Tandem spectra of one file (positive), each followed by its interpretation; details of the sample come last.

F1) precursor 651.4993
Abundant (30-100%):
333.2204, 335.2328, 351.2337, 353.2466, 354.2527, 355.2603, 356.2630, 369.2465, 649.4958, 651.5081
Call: Tentative composition C42H67O5+. Retention 13.4 min.

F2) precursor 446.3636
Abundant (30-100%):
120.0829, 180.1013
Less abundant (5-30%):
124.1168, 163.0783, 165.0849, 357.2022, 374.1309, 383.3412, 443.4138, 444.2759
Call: Ion C28H48NO3+, likely [M+H]+ of C28H47NO3; structure open. Some main peaks are unassigned, so the spectrum may be mixed. Retention 13.6 min.

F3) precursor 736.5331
Abundant (30-100%):
736.5324 [precursor]
Less abundant (5-30%):
282.2786 [C18H36NO+], 283.2817, 300.2919 [C18H38NO2+], 365.1800, 536.5115 [C36H67NNa+], 554.5114 [C34H68NO4+], 555.5182, 572.5220 [C34H70NO5+], 734.5313
Call: Tentatively the lipid HexCer 34:2;O3 (C40H75NO9, [M+Na]+). This ion alone may not settle the call. Retention 13.6 min.

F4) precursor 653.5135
Abundant (30-100%):
353.2481 [C24H33O2+], 355.2643 [C24H35O2+]
Less abundant (5-30%):
213.1650 [C16H21+], 227.1420 [C16H19O+], 241.1952 [C18H25+], 245.1531 [C16H21O2+], 259.1746, 354.2517, 356.2691, 357.2755
Call: Tentative composition C42H69O5+. Retention 13.8 min.
Structure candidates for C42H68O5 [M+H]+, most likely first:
- 20% CCC=CCC=CCC=CCCCCCCCC(=O)OC1CCC2(C)C(CCC3C2CC(O)C2(C)C(C(C)CCC(=O)O)CCC32)C1
- 80% something else

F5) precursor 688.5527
Abundant (30-100%):
355.2633 [C24H35O2+], 356.2670
Less abundant (5-30%):
213.1666, 245.1534 [C16H21O2+], 337.2567 [C17H37O6+], 353.2491 [C24H33O2+], 373.2728 [C24H37O3+], 686.5723
Low abundance (0-5%):
229.1591 [C16H21O+], 319.2392 [C24H31+]
Call: Ion formula C42H74NO6+; adduct and structure open. A better scan would help confirm this. Retention 13.8 min.

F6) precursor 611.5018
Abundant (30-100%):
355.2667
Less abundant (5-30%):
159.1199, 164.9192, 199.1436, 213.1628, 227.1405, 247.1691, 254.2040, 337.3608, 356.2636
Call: Tentative composition C40H67O4+. A better scan would help confirm this. Retention 14.1 min.

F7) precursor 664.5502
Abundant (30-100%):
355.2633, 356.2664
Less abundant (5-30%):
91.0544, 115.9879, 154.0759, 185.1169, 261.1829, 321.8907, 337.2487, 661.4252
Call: [M+NH4]+ of C40H70O6; probably CCCCCCCCCCCCCCCC(=O)OC1CCC2(C)C(C1)CC(O)C1C2CC(O)C2(C)C(C(C)CCC(=O)O)CCC12 or a near isomer. Retention 14.1 min.

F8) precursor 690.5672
Abundant (30-100%):
355.2654 [C24H35O2+]
Less abundant (5-30%):
185.1291, 214.1645, 241.1899, 245.1498, 259.1752, 319.2418 [C24H31+], 337.2527 [C24H33O+], 356.2697, 373.2732 [C24H37O3+]
Call: [M+NH4]+ of C42H72O6; probably CCCCCCCCC=CCCCCCCCC(=O)OC1CCC2(C)C(C1)CC(O)C1C2CC(O)C2(C)C(C(C)CCC(=O)O)CCC12 or a near isomer. Retention 14.2 min.
Structure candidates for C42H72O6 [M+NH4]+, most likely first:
- 47% CCCCCCCCC=CCCCCCCCC(=O)OC1CCC2(C)C(C1)CC(O)C1C2CC(O)C2(C)C(C(C)CCC(=O)O)CCC12
- 53% something else

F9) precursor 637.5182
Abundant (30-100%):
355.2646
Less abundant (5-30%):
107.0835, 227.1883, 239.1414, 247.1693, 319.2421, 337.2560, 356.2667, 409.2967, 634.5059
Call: Tentative composition C42H69O4+. Retention 14.2 min.

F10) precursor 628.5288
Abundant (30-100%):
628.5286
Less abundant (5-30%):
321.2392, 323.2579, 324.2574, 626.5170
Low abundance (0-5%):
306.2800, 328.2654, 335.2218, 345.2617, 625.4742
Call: Unknown. Retention 14.4 min.

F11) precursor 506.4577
Abundant (30-100%):
306.2791 [C20H36NO+]
Less abundant (5-30%):
109.0851, 212.1641 [C12H22NO2+], 226.2173 [C14H28NO+], 307.2830, 308.2883, 324.2871 [C20H38NO2+], 327.2277, 503.5256, 504.5336
Call: Tentative composition C32H60NO3+. Retention 14.5 min.

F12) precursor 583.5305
Abundant (30-100%):
265.2531 [C18H33O+]
Less abundant (5-30%):
121.1019 [C9H13+], 125.0955 [C8H13O+], 139.1136, 149.1330 [C11H17+], 163.1488 [C12H19+], 247.2427 [C18H31+], 248.2469, 266.2581, 283.2653 [C18H35O2+]
Call: [M+H]+ of C36H70O5; a weak lead is 12-(7-hydroxyoctadecanoyloxy)octadecanoic acid, CCCCCCCCCCCC(O)CCCCCC(=O)OC(CCCCCC)CCCCCCCCCCC(=O)O or something close to it. Retention 14.9 min.
Structure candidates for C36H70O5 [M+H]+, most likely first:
- 30% 12-(12-hydroxyoctadecanoyloxy)octadecanoic acid, CCCCCCC(O)CCCCCCCCCCC(=O)OC(CCCCCC)CCCCCCCCCCC(=O)O
- 21% 12-(7-hydroxyoctadecanoyloxy)octadecanoic acid, CCCCCCCCCCCC(O)CCCCCC(=O)OC(CCCCCC)CCCCCCCCCCC(=O)O
- 4% 18-(18-hydroxyoctadecanoyloxy)octadecanoic acid, O=C(O)CCCCCCCCCCCCCCCCCOC(=O)CCCCCCCCCCCCCCCCCO
- 4% 2-(12-hydroxyoctadecanoyloxy)octadecanoic acid, CCCCCCCCCCCCCCCCC(OC(=O)CCCCCCCCCCC(O)CCCCCC)C(=O)O
- 41% something else

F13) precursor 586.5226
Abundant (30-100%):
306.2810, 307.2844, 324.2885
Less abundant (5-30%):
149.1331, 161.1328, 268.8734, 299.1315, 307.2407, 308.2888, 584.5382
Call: Low-mass fragments fit 161.1328 C12H17+, 149.1331 C11H17+. Tentative formulas, best first: C38H68NO3+ 0.35. Retention 15.2 min.

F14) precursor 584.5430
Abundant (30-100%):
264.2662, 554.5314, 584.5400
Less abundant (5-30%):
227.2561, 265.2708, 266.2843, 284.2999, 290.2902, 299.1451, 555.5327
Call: Precursor loses CH2O to 554.5314. Tentative formulas, best first: C39H70NO2+ 0.36. Retention 15.8 min.

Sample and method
Listed for the study as a whole: Homo sapiens, Rattus norvegicus
Instrument: maXis
Preparation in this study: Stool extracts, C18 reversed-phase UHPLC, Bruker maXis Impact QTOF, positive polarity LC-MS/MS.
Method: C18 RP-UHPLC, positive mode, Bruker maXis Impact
Material: stool
Study: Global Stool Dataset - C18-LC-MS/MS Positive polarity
Tags: Stool
